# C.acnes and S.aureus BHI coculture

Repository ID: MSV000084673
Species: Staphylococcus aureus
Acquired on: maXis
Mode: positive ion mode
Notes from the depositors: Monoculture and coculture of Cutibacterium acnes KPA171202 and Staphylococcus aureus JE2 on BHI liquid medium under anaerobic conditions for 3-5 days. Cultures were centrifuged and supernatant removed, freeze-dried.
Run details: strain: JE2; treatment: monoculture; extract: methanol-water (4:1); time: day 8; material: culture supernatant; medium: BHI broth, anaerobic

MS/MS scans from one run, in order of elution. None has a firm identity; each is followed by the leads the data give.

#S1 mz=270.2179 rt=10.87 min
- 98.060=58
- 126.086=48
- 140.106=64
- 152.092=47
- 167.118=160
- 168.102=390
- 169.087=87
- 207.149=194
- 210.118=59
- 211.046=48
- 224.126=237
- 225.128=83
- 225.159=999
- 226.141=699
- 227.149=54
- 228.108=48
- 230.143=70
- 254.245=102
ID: Composition C14H28N3O2+; not identified further. A better scan would help confirm this.

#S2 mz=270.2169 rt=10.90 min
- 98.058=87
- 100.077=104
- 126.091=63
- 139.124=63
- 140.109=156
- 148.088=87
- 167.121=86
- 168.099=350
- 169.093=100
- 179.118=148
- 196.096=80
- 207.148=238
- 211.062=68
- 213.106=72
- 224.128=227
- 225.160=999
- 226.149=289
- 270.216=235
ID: Composition C14H28N3O2+; not identified further. A better scan would help confirm this.

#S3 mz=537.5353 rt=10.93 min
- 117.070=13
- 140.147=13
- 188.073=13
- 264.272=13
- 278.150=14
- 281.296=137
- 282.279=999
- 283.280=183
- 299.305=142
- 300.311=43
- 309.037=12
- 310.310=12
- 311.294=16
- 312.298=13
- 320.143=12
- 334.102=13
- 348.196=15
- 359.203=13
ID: Tentative composition C34H69N2O2+. A better scan would help confirm this.

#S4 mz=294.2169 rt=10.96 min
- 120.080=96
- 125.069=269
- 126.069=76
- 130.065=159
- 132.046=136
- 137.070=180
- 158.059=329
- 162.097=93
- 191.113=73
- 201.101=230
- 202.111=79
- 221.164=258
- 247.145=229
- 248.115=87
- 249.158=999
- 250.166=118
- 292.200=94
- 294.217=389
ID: Tentative composition C16H28N3O2+.
Assigned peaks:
  120.080 C8H10N+
  125.069 C6H9N2O+
  130.065 C9H8N+
  137.070 C7H9N2O+
  158.059 C10H8NO+
  221.164 C13H21N2O+ loss of C3H7NO
  249.158 C14H21N2O2+ loss of C2H7N
  250.166 C14H22N2O2+•
  294.217 C16H28N3O2+ (precursor)

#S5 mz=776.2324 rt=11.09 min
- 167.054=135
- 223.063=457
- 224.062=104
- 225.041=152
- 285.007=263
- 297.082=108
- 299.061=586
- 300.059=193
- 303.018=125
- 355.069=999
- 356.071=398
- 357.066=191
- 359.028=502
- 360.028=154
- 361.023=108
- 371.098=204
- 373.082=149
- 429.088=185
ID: Likely siloxane background ion.

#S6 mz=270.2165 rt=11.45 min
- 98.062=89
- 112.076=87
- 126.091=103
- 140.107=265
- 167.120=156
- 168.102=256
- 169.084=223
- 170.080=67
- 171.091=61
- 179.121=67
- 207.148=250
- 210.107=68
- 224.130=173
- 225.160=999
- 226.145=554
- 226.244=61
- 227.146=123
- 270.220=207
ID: Tentative composition C14H28N3O2+. A better scan would help confirm this.

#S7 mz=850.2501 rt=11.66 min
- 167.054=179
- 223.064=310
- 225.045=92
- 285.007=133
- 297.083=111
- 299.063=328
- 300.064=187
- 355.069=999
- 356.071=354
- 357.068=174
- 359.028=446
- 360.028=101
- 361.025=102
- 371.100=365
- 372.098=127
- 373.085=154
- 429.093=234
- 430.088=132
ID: Likely siloxane background ion.

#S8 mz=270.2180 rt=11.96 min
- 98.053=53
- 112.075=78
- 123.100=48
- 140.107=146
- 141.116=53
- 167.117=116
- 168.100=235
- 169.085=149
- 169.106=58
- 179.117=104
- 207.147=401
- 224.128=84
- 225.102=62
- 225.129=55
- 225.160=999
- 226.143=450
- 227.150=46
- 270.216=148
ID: Tentative composition C14H28N3O2+. A better scan would help confirm this.

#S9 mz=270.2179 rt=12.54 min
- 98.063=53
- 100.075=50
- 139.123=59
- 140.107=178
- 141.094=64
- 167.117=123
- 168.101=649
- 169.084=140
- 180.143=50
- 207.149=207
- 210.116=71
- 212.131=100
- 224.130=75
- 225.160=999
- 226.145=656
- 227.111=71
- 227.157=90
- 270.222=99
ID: Losses from the precursor: C2H7N to 225.160. Low-mass fragments fit 168.101 C9H14NO2+, 167.117 C9H15N2O+, 140.107 C8H14NO+, 139.123 C8H15N2+.

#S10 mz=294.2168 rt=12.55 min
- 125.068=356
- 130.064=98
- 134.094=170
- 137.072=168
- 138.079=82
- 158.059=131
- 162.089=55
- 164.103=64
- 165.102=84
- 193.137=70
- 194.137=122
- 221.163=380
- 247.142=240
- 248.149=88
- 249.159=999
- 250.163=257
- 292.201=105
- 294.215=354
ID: Losses from the precursor: C2H7N to 249.159. Low-mass fragments fit 130.064 C9H8N+.

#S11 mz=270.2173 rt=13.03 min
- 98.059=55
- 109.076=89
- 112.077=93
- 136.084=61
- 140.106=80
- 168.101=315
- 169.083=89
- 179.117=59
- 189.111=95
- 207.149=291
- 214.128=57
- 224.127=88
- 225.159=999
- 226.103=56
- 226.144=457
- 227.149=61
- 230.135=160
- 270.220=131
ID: C14H28N3O2+; most likely C14H27N3O2 as [M+H]+. No structure assigned. A better scan would help confirm this.
Assigned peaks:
  98.059 C5H8NO+
  109.076 C6H9N2+
  140.106 C8H14NO+
  168.101 C9H14NO2+
  207.149 C12H19N2O+ loss of C2H9NO
  225.159 C12H21N2O2+ loss of C2H7N

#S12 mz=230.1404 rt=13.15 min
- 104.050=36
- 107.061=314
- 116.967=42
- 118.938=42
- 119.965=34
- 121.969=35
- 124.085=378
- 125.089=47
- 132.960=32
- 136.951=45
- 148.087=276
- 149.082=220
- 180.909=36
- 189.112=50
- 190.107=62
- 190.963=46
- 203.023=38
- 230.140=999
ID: Tentative composition C12H16N5+. A better scan would help confirm this.
Assigned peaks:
  107.061 C6H7N2+
  148.087 C8H10N3+ loss of C4H6N2
  149.082 C7H9N4+ loss of C5H7N
  189.112 C10H13N4+ loss of C2H3N
  230.140 C12H16N5+ (precursor)

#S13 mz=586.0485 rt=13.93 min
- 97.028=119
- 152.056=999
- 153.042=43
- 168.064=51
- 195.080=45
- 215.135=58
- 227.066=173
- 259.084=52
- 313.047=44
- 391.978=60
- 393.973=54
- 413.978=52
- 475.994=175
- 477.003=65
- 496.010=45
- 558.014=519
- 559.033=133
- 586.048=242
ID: Losses from the precursor: C2H4 to 558.014. Low-mass fragments fit 97.028 C5H5O2+.
